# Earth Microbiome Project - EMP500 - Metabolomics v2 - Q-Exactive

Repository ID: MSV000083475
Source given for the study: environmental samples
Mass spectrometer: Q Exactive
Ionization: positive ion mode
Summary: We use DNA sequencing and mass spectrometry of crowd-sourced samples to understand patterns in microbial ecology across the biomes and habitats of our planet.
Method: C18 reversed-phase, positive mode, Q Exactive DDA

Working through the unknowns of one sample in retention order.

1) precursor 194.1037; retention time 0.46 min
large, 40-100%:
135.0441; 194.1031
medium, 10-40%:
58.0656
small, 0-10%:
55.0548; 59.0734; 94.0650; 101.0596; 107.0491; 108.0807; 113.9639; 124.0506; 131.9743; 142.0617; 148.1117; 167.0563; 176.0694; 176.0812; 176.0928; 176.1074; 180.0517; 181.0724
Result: Composition C8H12N5O+; not identified further.

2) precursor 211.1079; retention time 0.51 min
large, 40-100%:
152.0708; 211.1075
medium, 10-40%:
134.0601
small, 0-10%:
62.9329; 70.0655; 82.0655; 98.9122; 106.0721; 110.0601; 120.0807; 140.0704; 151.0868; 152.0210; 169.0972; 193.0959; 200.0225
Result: Tentatively CC(=O)NCc1c(CO)cnc(C)c1O (C10H14N2O3, [M+H]+). Class: Pyridines and derivatives. Confidence 0.63.
Peak formulas, by exact mass: 70.0655 = C4H8N+ | 134.0601 = C8H8NO+ (loss of C2H7NO2) | 140.0704 = C7H10NO2+ (loss of C3H5NO) | 151.0868 = C8H11N2O+ (loss of C2H4O2) | 152.0708 = C8H10NO2+ (loss of C2H5NO) | 211.1075 = C10H15N2O3+ (precursor)
Ranked candidates for C10H14N2O3 [M+H]+: 63% CC(=O)NCc1c(CO)cnc(C)c1O | 4% CC(=O)NCc1c(C)cc(C)n(O)c1=O | 4% CC(=O)OCc1cnc(C)c(O)c1CN | 29% none of these

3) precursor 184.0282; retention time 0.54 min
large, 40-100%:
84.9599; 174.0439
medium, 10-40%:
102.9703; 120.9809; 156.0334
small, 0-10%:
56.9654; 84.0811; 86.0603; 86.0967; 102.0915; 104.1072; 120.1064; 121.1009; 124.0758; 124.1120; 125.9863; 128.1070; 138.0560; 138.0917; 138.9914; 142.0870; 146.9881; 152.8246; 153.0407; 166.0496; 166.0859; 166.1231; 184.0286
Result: Likely inorganic or metal-containing ion. Confidence 0.80.

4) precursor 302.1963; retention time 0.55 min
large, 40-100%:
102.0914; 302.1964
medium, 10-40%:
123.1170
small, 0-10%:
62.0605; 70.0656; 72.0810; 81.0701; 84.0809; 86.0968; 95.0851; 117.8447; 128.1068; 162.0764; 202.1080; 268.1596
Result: Tentatively CC1(C)CC(OC(=O)CCC(=O)O)CC(C)(C)N1CCO (C15H27NO5, [M+H]+). Confidence 0.64.
Peak formulas, by exact mass: 62.0605 = C2H8NO+ | 81.0701 = C6H9+ | 84.0809 = C5H10N+ | 102.0914 = C5H12NO+ | 123.1170 = C9H15+ | 202.1080 = C9H16NO4+ | 302.1964 = C15H28NO5+ (precursor)
Ranked candidates for C15H27NO5 [M+H]+: 64% CC1(C)CC(OC(=O)CCC(=O)O)CC(C)(C)N1CCO | 5% CC1(C)CC(O)CC(C)(C)N1CCOC(=O)CCC(=O)O | 4% CCON1C(C)(C)CC(OC(=O)CCC(=O)O)CC1(C)C | 3% CC(O)N1C(C)(C)CC(OC(=O)CCC(=O)O)CC1(C)C | 24% none of these

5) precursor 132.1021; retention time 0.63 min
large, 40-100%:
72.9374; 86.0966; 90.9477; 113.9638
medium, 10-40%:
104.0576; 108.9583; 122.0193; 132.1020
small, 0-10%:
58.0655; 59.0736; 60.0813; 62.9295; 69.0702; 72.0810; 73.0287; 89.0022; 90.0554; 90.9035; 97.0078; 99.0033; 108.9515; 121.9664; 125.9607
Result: Tentatively Leucine, CC(C)CC(N)C(=O)O or a related isomer (C6H13NO2, [M+H]+). Some main peaks are unassigned, so the spectrum may be mixed.

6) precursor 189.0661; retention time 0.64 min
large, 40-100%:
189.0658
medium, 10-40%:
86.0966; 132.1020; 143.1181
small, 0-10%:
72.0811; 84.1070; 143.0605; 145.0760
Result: Composition C10H9N2O2+; not identified further. This scan alone may not settle the call.

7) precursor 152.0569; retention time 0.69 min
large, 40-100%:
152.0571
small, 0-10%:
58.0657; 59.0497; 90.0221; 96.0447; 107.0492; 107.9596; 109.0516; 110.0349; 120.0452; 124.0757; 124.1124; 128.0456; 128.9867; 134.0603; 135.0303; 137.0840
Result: Best ion formula, uncertain: C5H6N5O+.

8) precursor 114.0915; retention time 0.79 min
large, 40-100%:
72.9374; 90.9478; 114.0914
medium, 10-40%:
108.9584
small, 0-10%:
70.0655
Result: Best ion formula, uncertain: C6H12NO+. Some main peaks are unassigned, so the spectrum may be mixed.

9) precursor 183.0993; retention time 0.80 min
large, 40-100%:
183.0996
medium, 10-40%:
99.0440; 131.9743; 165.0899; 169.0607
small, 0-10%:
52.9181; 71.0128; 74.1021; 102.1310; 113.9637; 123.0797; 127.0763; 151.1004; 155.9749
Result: Likely inorganic or metal-containing ion. This scan alone may not settle the call. Confidence 0.78.

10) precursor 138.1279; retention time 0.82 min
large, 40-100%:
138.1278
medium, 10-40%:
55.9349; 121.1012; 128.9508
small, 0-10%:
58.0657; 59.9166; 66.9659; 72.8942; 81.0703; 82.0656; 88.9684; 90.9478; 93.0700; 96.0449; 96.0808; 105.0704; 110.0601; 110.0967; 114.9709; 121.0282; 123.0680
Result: Composition C9H16N+; not identified further.

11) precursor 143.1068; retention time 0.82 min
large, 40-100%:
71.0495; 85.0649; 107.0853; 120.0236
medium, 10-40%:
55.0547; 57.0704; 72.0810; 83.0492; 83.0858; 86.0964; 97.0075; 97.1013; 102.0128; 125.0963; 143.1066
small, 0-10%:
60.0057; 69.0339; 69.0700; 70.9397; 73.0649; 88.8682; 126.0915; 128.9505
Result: Precursor loses H2O to 125.0963, 2 H2O to 107.0853, CH2O2 to 97.1013, C2H4O2 to 83.0858. Fragments with one fitting formula: 125.0963 C8H13O+, 97.1013 C7H13+, 86.0964 C5H12N+, 85.0649 C5H9O+, 83.0858 C6H11+, 83.0492 C5H7O+, 73.0649 C4H9O+, 72.0810 C4H10N+, 71.0495 C4H7O+, 69.0700 C5H9+, 69.0339 C4H5O+, 57.0704 C4H9+, 55.0547 C4H7+.

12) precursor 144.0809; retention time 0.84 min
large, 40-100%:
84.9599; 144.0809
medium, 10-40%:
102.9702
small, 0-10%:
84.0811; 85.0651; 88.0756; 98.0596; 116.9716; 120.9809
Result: Best ion formula, uncertain: C10H10N+. Possibly formed in the source.

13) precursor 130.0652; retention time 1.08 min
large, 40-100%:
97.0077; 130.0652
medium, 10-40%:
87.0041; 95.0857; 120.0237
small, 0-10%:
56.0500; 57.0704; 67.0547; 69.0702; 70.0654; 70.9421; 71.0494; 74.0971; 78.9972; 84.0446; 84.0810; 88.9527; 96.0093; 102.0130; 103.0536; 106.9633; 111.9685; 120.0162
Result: Composition C9H8N+; not identified further. This scan alone may not settle the call.

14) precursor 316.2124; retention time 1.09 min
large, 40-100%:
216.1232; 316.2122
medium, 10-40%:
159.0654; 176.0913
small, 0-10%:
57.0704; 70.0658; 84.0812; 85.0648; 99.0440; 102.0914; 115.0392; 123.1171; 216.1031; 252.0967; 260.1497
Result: Tentatively COC(=O)CCC(=O)OCCN1C(C)(C)CC(O)CC1(C)C (C16H29NO5, [M+H]+). Confidence 0.65.
Peak formulas, by exact mass: 70.0658 = C4H8N+ | 84.0812 = C5H10N+ | 85.0648 = C5H9O+ | 99.0440 = C5H7O2+ | 102.0914 = C5H12NO+ | 115.0392 = C5H7O3+ | 123.1171 = C9H15+ | 159.0654 = C7H11O4+ | 176.0913 = C7H14NO4+ | 216.1232 = C10H18NO4+ | 316.2122 = C16H30NO5+ (precursor)
Ranked candidates for C16H29NO5 [M+H]+: 65% COC(=O)CCC(=O)OCCN1C(C)(C)CC(O)CC1(C)C | 6% C=C(CC(=O)OC)OOCCN1C(C)(C)CC(O)CC1(C)C | 3% COC(=O)CCC(=O)OCCN1C(C)(C)CCC(O)C1(C)C | 26% none of these

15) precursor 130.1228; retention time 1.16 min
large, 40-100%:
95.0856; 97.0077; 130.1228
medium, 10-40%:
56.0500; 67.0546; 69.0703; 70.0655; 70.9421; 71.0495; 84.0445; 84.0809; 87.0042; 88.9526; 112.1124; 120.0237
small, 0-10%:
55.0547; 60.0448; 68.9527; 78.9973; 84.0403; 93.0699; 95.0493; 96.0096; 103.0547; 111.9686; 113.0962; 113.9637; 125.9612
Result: Composition C7H16NO+; not identified further. Confidence 0.99.
Peak formulas, by exact mass: 55.0547 = C4H7+ (loss of C3H9NO) | 56.0500 = C3H6N+ (loss of C4H10O) | 67.0546 = C5H7+ (loss of C2H9NO) | 69.0703 = C5H9+ (loss of C2H7NO) | 70.0655 = C4H8N+ (loss of C3H8O) | 71.0495 = C4H7O+ (loss of C3H9N) | 84.0809 = C5H10N+ (loss of C2H6O) | 95.0856 = C7H11+ (loss of H2O + NH3) | 112.1124 = C7H14N+ (loss of H2O) | 113.0962 = C7H13O+ (loss of NH3) | 130.1228 = C7H16NO+ (precursor)

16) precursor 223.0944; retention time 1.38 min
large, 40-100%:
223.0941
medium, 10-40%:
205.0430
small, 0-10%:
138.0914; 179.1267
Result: Best ion formula, uncertain: C10H16NaO4+. This scan alone may not settle the call.

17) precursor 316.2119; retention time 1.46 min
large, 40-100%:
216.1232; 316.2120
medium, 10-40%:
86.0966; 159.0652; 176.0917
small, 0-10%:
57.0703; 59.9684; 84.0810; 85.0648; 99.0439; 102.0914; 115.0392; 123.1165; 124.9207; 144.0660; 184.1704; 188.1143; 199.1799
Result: Tentatively COC(=O)CCC(=O)OCCN1C(C)(C)CC(O)CC1(C)C (C16H29NO5, [M+H]+). Confidence 0.65.
Peak formulas, by exact mass: 84.0810 = C5H10N+ | 85.0648 = C5H9O+ | 86.0966 = C5H12N+ | 99.0439 = C5H7O2+ | 102.0914 = C5H12NO+ | 123.1165 = C9H15+ | 159.0652 = C7H11O4+ | 176.0917 = C7H14NO4+ | 216.1232 = C10H18NO4+ | 316.2120 = C16H30NO5+ (precursor)
Ranked candidates for C16H29NO5 [M+H]+: 65% COC(=O)CCC(=O)OCCN1C(C)(C)CC(O)CC1(C)C | 6% C=C(CC(=O)OC)OOCCN1C(C)(C)CC(O)CC1(C)C | 3% COC(=O)CCC(=O)OCCN1C(C)(C)CCC(O)C1(C)C | 26% none of these

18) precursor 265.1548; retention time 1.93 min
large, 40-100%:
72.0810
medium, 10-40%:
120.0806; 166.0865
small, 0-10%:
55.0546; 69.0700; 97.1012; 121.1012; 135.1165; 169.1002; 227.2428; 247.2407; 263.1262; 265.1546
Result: Likely Valylphenylalanine, CC(C)C(N)C(=O)NC(Cc1ccccc1)C(=O)O or a close isomer (C14H20N2O3, [M+H]+). Class: Carboxylic acids and derivatives. Confidence 0.76.
Peak formulas, by exact mass: 55.0546 = C4H7+ | 69.0700 = C5H9+ | 72.0810 = C4H10N+ | 120.0806 = C8H10N+ | 166.0865 = C9H12NO2+ (loss of C5H9NO) | 265.1546 = C14H21N2O3+ (precursor)
Ranked candidates for C14H20N2O3 [M+H]+: 76% Valylphenylalanine, CC(C)C(N)C(=O)NC(Cc1ccccc1)C(=O)O | 24% none of these

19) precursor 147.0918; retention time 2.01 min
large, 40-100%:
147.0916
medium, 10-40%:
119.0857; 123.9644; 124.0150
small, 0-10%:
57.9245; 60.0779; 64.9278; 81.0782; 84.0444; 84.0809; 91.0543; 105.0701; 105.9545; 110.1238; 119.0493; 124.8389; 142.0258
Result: Composition C9H11N2+; not identified further. This scan alone may not settle the call.
